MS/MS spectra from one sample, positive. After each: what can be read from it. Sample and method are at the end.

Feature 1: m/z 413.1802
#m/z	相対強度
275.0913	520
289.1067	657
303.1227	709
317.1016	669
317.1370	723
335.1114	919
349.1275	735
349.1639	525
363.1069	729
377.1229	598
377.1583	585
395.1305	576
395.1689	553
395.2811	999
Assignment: Likely formula C20H28O9 ([M+H]+, ion C20H29O9+). Observed at 13.4 min.

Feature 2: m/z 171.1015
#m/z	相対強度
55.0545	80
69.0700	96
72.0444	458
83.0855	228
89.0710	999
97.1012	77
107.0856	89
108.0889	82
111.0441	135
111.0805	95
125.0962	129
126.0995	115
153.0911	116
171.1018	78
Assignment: Ion formula C9H15O3+; adduct and structure open. This scan alone may not settle the call. Observed at 13.5 min.

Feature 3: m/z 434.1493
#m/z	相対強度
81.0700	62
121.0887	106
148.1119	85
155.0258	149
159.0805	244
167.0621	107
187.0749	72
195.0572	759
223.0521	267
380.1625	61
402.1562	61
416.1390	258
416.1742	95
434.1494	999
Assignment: Neutral losses: H2O to 416.1390. By mass alone: 148.1119 C10H14N+, 81.0700 C6H9+. Ranked ion formulas (unconfirmed): C20H30Cl2NO5+ (score 0.09, explains 81%). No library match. Observed at 14.4 min.

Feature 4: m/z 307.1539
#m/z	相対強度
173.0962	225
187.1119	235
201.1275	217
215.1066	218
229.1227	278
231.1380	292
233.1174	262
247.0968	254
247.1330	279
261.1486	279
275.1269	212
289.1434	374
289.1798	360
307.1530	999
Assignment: Likely formula C17H22O5 ([M+H]+, ion C17H23O5+). Confidence 0.80. Observed at 15.6 min.
Assigned peaks: 307.1530: precursor; 289.1434: C17H21O4+ (H2O lost); 261.1486: C16H21O3+ (CH2O2 lost); 247.1330: C15H19O3+ (C2H4O2 lost); 247.0968: C14H15O4+ (C3H8O lost); 233.1174: C14H17O3+ (C3H6O2 lost); 231.1380: C15H19O2+ (C2H4O3 lost); 229.1227: C15H17O2+ (C2H6O3 lost); 215.1066: C14H15O2+ (C3H8O3 lost); 201.1275: C14H17O+; 187.1119: C13H15O+; 173.0962: C12H13O+
Chance of each structure for C17H22O5 [M+H]+: Tenulin, CC1CC2OC(=O)C3(C)C2C(OC3(C)O)C2(C)C(=O)C=CC12: 39%; CC1CCC23C4C(=O)OC2(C1)OC1OC(=O)C4C1(C)C3(C)C: 5%; not listed: 56%

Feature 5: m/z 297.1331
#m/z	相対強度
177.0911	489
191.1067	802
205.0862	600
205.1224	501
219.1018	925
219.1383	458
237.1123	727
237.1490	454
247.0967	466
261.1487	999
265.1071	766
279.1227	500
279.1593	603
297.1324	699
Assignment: Likely formula C15H20O6 ([M+H]+, ion C15H21O6+). Confidence 0.77. Observed at 15.1 min.
Assigned peaks: 297.1324: precursor; 279.1227: C15H19O5+ (H2O lost); 265.1071: C14H17O5+ (CH4O lost); 247.0967: C14H15O4+ (CH6O2 lost); 237.1123: C13H17O4+ (C2H4O2 lost); 219.1383: C14H19O2+ (CH2O4 lost); 219.1018: C13H15O3+ (C2H6O3 lost); 205.1224: C13H17O2+ (C2H4O4 lost); 205.0862: C12H13O3+ (C3H8O3 lost); 191.1067: C12H15O2+; 177.0911: C11H13O2+

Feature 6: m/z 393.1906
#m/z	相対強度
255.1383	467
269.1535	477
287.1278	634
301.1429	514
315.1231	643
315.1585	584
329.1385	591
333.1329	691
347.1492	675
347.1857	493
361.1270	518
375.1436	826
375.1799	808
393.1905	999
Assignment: Ion formula C21H29O7+; adduct and structure open. Confidence 0.98. Observed at 15.2 min.
Assigned peaks: 393.1905: precursor; 375.1799: C21H27O6+ (H2O lost); 347.1857: C20H27O5+ (CH2O2 lost); 347.1492: C19H23O6+ (C2H6O lost); 333.1329: C18H21O6+ (C3H8O lost); 329.1385: C19H21O5+ (C2H8O2 lost); 315.1585: C19H23O4+ (C2H6O3 lost); 315.1231: C18H19O5+ (C3H10O2 lost); 301.1429: C18H21O4+ (C3H8O3 lost); 287.1278: C17H19O4+; 269.1535: C18H21O2+; 255.1383: C17H19O2+

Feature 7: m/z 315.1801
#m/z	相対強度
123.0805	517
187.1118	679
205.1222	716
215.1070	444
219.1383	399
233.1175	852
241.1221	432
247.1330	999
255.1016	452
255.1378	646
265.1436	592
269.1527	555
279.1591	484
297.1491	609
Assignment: Tentative composition C16H27O6+. Confidence 0.72. Observed at 16.3 min.
Assigned peaks: 279.1591: C16H23O4+ (2 H2O lost); 265.1436: C15H21O4+ (CH6O2 lost); 247.1330: C15H19O3+ (CH8O3 lost); 233.1175: C14H17O3+ (C2H10O3 lost); 219.1383: C14H19O2+ (C2H8O4 lost); 215.1070: C14H15O2+; 205.1222: C13H17O2+; 187.1118: C13H15O+; 123.0805: C8H11O+

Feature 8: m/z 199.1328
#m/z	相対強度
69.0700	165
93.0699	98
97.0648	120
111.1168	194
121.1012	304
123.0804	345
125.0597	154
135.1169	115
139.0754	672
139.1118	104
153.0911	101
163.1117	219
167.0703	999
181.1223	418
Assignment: Likely formula C11H18O3 ([M+H]+, ion C11H19O3+). Confidence 0.78. Observed at 14.2 min.
Assigned peaks: 181.1223: C11H17O2+ (H2O lost); 163.1117: C11H15O+ (2 H2O lost); 153.0911: C9H13O2+ (C2H6O lost); 139.1118: C9H15O+ (C2H4O2 lost); 139.0754: C8H11O2+ (C3H8O lost); 135.1169: C10H15+ (CH2O2 + H2O lost); 125.0597: C7H9O2+ (C4H10O lost); 123.0804: C8H11O+ (C3H8O2 lost); 121.1012: C9H13+ (C2H6O3 lost); 111.1168: C8H15+ (C3H4O3 lost); 97.0648: C6H9O+; 93.0699: C7H9+; 69.0700: C5H9+

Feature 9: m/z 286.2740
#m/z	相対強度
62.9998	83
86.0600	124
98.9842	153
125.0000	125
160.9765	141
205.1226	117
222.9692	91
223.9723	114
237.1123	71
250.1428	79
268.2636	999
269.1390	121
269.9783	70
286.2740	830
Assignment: Likely formula C17H35NO2 ([M+H]+, ion C17H36NO2+). Confidence 0.86. Observed at 15.9 min.
Assigned peaks: 286.2740: precursor; 268.2636: C17H34NO+ (H2O lost); 86.0600: C4H8NO+
Chance of each structure for C17H35NO2 [M+H]+: CCCCCCCCCCCCCNCCCC(=O)O: 10%; not listed: 90%

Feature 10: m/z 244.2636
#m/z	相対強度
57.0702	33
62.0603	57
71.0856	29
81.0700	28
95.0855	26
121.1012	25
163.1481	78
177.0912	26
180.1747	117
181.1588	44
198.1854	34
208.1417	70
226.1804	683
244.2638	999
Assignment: Tentative composition C15H34NO+. This scan alone may not settle the call. Observed at 15.6 min.

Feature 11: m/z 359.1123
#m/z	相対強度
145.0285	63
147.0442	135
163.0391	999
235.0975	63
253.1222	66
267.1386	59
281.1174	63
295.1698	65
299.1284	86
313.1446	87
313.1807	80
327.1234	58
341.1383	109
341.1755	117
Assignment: Tentative composition C19H19O7+. Confidence 0.72. Observed at 15.8 min.
Assigned peaks: 281.1174: C18H17O3+ (CH2O4 lost); 253.1222: C17H17O2+; 235.0975: C13H15O4+; 163.0391: C9H7O3+; 147.0442: C9H7O2+; 145.0285: C9H5O2+

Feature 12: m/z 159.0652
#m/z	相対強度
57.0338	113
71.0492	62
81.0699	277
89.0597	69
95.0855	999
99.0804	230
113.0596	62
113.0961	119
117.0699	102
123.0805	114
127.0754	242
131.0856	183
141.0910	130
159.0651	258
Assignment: Ion formula C7H11O4+; adduct and structure open. Observed at 14.7 min.

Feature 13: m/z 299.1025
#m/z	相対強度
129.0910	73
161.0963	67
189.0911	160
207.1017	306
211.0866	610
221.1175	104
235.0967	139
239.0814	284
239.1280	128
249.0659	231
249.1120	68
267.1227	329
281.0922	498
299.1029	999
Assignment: Likely formula C16H14N2O4 ([M+H]+, ion C16H15N2O4+). Confidence 0.82. Observed at 16.1 min.
Assigned peaks: 299.1029: precursor; 281.0922: C16H13N2O3+ (H2O lost); 249.0659: C15H9N2O2+ (CH6O2 lost); 239.0814: C14H11N2O2+ (C2H4O2 lost); 211.0866: C13H11N2O+ (C3H4O3 lost); 189.0911: C12H13O2+

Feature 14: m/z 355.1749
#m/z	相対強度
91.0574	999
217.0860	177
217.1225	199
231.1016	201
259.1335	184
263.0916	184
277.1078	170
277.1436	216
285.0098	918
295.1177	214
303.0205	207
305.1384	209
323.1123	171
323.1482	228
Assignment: Tentative composition C18H27O7+. This ion alone may not settle the call. Confidence 0.84. Observed at 15.8 min.
Assigned peaks: 323.1482: C17H23O6+ (CH4O lost); 305.1384: C17H21O5+ (CH6O2 lost); 295.1177: C15H19O6+ (C3H8O lost); 277.1436: C16H21O4+ (C2H6O3 lost); 277.1078: C15H17O5+ (C3H10O2 lost); 259.1335: C16H19O3+ (C2H8O4 lost); 217.1225: C14H17O2+

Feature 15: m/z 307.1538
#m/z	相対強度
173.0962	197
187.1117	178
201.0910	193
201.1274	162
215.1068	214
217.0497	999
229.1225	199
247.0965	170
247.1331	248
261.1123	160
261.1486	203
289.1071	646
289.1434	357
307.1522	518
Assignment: Neutral losses: H2O to 289.1434, CH2O2 to 261.1486, C2H6O to 261.1123, C2H4O2 to 247.1331. Formula: undetermined. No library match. Observed at 14.9 min.

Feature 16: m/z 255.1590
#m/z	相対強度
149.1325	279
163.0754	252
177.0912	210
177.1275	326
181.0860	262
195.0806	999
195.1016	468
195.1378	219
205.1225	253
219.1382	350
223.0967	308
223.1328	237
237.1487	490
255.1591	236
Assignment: Likely formula C14H22O4 ([M+H]+, ion C14H23O4+). Confidence 0.84. Observed at 16.1 min.
Assigned peaks: 255.1591: precursor; 237.1487: C14H21O3+ (H2O lost); 223.1328: C13H19O3+ (CH4O lost); 219.1382: C14H19O2+ (2 H2O lost); 205.1225: C13H17O2+ (CH6O2 lost); 195.1378: C12H19O2+ (C2H4O2 lost); 195.1016: C11H15O3+ (C3H8O lost); 181.0860: C10H13O3+ (C4H10O lost); 177.1275: C12H17O+ (C2H6O3 lost); 177.0912: C11H13O2+ (C3H10O2 lost); 149.1325: C11H17+

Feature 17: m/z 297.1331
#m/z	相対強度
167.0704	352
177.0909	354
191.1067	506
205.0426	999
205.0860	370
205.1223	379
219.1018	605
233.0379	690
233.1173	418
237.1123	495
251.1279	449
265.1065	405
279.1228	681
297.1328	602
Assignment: Likely formula C15H20O6 ([M+H]+, ion C15H21O6+). Confidence 0.92. Observed at 13.7 min.
Assigned peaks: 297.1328: precursor; 279.1228: C15H19O5+ (H2O lost); 265.1065: C14H17O5+ (CH4O lost); 251.1279: C14H19O4+ (CH2O2 lost); 237.1123: C13H17O4+ (C2H4O2 lost); 233.1173: C14H17O3+ (CH2O2 + H2O lost); 219.1018: C13H15O3+ (C2H6O3 lost); 205.1223: C13H17O2+ (C2H4O4 lost); 205.0860: C12H13O3+ (C3H8O3 lost); 191.1067: C12H15O2+; 177.0909: C11H13O2+; 167.0704: C9H11O3+

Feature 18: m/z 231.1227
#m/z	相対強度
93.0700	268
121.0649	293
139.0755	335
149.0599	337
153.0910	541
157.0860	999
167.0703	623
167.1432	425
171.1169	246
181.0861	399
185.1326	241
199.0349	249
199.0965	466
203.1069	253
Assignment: Likely formula C11H18O5 ([M+H]+, ion C11H19O5+). Confidence 0.84. Observed at 14.1 min.
Assigned peaks: 199.0965: C10H15O4+ (CH4O lost); 181.0861: C10H13O3+ (CH6O2 lost); 167.0703: C9H11O3+ (C2H8O2 lost); 157.0860: C8H13O3+ (C3H6O2 lost); 153.0910: C9H13O2+ (C2H6O3 lost); 149.0599: C9H9O2+ (C2H10O3 lost); 139.0755: C8H11O2+ (C3H8O3 lost); 121.0649: C8H9O+; 93.0700: C7H9+

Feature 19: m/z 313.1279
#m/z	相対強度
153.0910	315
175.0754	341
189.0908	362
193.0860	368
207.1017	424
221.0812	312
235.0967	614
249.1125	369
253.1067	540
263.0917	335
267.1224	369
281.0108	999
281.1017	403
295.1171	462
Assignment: Likely formula C15H20O7 ([M+H]+, ion C15H21O7+). Confidence 0.91. Observed at 13.5 min.
Assigned peaks: 295.1171: C15H19O6+ (H2O lost); 281.1017: C14H17O6+ (CH4O lost); 267.1224: C14H19O5+ (CH2O2 lost); 263.0917: C14H15O5+ (CH6O2 lost); 253.1067: C13H17O5+ (C2H4O2 lost); 249.1125: C14H17O4+ (CH2O2 + H2O lost); 235.0967: C13H15O4+ (C2H6O3 lost); 221.0812: C12H13O4+ (C3H8O3 lost); 207.1017: C12H15O3+; 193.0860: C11H13O3+; 189.0908: C12H13O2+; 175.0754: C11H11O2+; 153.0910: C9H13O2+

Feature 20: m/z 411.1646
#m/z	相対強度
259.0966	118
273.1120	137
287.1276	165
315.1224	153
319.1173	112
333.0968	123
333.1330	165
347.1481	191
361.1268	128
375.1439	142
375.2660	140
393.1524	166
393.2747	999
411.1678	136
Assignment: Likely formula C20H26O9 ([M+H]+, ion C20H27O9+). Observed at 13.4 min.

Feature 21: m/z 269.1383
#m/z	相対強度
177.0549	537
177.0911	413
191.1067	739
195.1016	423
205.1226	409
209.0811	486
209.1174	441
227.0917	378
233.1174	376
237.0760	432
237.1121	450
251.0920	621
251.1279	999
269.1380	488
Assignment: Likely formula C14H20O5 ([M+H]+, ion C14H21O5+). Confidence 0.86. Observed at 14.2 min.
Assigned peaks: 269.1380: precursor; 251.1279: C14H19O4+ (H2O lost); 237.1121: C13H17O4+ (CH4O lost); 233.1174: C14H17O3+ (2 H2O lost); 227.0917: C11H15O5+ (C3H6 lost); 209.1174: C12H17O3+ (C2H4O2 lost); 209.0811: C11H13O4+ (C3H8O lost); 205.1226: C13H17O2+ (CH2O2 + H2O lost); 195.1016: C11H15O3+ (C3H6O2 lost); 191.1067: C12H15O2+ (C2H6O3 lost); 177.0911: C11H13O2+ (C3H8O3 lost)

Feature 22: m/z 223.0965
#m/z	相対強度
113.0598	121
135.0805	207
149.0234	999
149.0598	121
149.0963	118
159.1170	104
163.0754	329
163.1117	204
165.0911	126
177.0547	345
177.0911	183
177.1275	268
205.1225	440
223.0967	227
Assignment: [M+H]+ of C12H14O4; a weak lead is Diethyl phthalate, CCOC(=O)c1ccccc1C(=O)OCC or something close to it. Confidence 0.60. Observed at 14.6 min.
Assigned peaks: 223.0967: precursor; 177.0911: C11H13O2+ (CH2O2 lost); 177.0547: C10H9O3+ (C2H6O lost); 165.0911: C10H13O2+ (C2H2O2 lost); 163.0754: C10H11O2+ (C2H4O2 lost); 149.0963: C10H13O+ (C2H2O3 lost); 149.0598: C9H9O2+ (C3H6O2 lost); 149.0234: C8H5O3+ (C4H10O lost); 135.0805: C9H11O+ (C3H4O3 lost); 113.0598: C6H9O2+
Chance of each structure for C12H14O4 [M+H]+: Diethyl phthalate, CCOC(=O)c1ccccc1C(=O)OCC: 12%; not listed: 88%

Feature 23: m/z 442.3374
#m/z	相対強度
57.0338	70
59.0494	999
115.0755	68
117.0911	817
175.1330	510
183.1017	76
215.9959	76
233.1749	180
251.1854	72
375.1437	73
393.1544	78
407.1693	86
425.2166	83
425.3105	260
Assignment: Likely PPG (7), CC(O)COC(C)COC(C)COC(C)COC(C)COC(C)COC(C)CO (C21H44O8, [M+NH4]+). Confidence 0.82. Observed at 15.5 min.
Assigned peaks: 425.3105: C21H45O8+ (NH3 lost); 251.1854: C12H27O5+; 233.1749: C12H25O4+; 183.1017: C10H15O3+; 175.1330: C9H19O3+; 117.0911: C6H13O2+; 115.0755: C6H11O2+; 59.0494: C3H7O+; 57.0338: C3H5O+
Chance of each structure for C21H44O8 [M+NH4]+: PPG (7), CC(O)COC(C)COC(C)COC(C)COC(C)COC(C)COC(C)CO: 82%; CC(O)COCC(C)OCC(C)OCC(C)OCC(C)OCC(C)OCC(C)O: 3%; not listed: 15%

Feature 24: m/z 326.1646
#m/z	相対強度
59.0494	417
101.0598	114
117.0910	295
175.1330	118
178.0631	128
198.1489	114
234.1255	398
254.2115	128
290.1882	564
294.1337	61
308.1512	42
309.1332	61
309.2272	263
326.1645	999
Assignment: Reads as calcium adduct ion (CaC15H28NO4+). Confidence 0.50. Observed at 13.5 min.

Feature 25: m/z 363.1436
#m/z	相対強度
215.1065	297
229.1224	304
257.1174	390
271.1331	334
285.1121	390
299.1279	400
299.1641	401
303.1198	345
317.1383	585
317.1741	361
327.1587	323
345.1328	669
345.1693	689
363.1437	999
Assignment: Likely formula C19H22O7 ([M+H]+, ion C19H23O7+). Confidence 0.87. Observed at 14.3 min.
Assigned peaks: 363.1437: precursor; 345.1328: C19H21O6+ (H2O lost); 317.1383: C18H21O5+ (CH2O2 lost); 299.1279: C18H19O4+ (CH2O2 + H2O lost); 285.1121: C17H17O4+ (C2H6O3 lost); 271.1331: C17H19O3+ (C2H4O4 lost); 257.1174: C16H17O3+; 229.1224: C15H17O2+; 215.1065: C14H15O2+

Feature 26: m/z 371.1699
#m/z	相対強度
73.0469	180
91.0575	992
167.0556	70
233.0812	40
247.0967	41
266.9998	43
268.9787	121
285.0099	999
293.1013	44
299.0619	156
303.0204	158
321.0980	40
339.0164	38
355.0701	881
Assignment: Reads as siloxane background ion. Confidence 0.95. Observed at 13.8 min.

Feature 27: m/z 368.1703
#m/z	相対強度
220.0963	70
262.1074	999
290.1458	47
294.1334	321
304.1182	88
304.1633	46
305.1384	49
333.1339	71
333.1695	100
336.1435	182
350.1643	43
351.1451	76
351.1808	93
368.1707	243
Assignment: Tentative composition C18H26NO7+. Confidence 0.62. Observed at 15.4 min.
Assigned peaks: 368.1707: precursor; 351.1451: C18H23O7+ (NH3 lost); 336.1435: C17H22NO6+ (CH4O lost); 333.1339: C18H21O6+ (H2O + NH3 lost); 305.1384: C17H21O5+ (CH5NO2 lost); 304.1182: C16H18NO5+ (C2H8O2 lost); 294.1334: C15H20NO5+ (C3H6O2 lost); 262.1074: C14H16NO4+; 220.0963: C12H14NO3+

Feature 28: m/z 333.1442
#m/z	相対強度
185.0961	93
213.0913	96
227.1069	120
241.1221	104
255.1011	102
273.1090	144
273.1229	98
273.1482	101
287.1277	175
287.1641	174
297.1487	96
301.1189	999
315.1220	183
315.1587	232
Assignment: Likely formula C17H20N2O5 ([M+H]+, ion C17H21N2O5+). This scan alone may not settle the call. Confidence 0.79. Observed at 14.5 min.
Assigned peaks: 301.1189: C16H17N2O4+ (CH4O lost); 273.1229: C15H17N2O3+ (C2H4O2 lost); 255.1011: C16H15O3+ (CH6N2O2 lost); 241.1221: C16H17O2+ (CH4N2O3 lost); 227.1069: C15H15O2+; 213.0913: C14H13O2+; 185.0961: C13H13O+

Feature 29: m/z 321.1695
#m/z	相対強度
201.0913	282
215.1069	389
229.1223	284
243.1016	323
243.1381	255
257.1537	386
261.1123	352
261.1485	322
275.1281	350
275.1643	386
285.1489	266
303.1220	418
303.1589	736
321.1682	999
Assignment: Likely formula C18H24O5 ([M+H]+, ion C18H25O5+). Confidence 0.84. Observed at 15.0 min.
Assigned peaks: 321.1682: precursor; 303.1589: C18H23O4+ (H2O lost); 285.1489: C18H21O3+ (2 H2O lost); 275.1643: C17H23O3+ (CH2O2 lost); 275.1281: C16H19O4+ (C2H6O lost); 261.1485: C16H21O3+ (C2H4O2 lost); 261.1123: C15H17O4+ (C3H8O lost); 257.1537: C17H21O2+ (CH2O2 + H2O lost); 243.1381: C16H19O2+ (C2H6O3 lost); 243.1016: C15H15O3+ (C3H10O2 lost); 229.1223: C15H17O2+ (C3H8O3 lost); 215.1069: C14H15O2+; 201.0913: C13H13O2+

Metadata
Listed for the study as a whole: Synechococcus, environmental samples
Instrument: Q Exactive HF
Preparation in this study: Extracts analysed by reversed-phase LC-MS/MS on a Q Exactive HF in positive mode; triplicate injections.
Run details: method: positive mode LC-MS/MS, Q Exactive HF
Data set: DOM Interlab-LCMS 2021 - Lab24
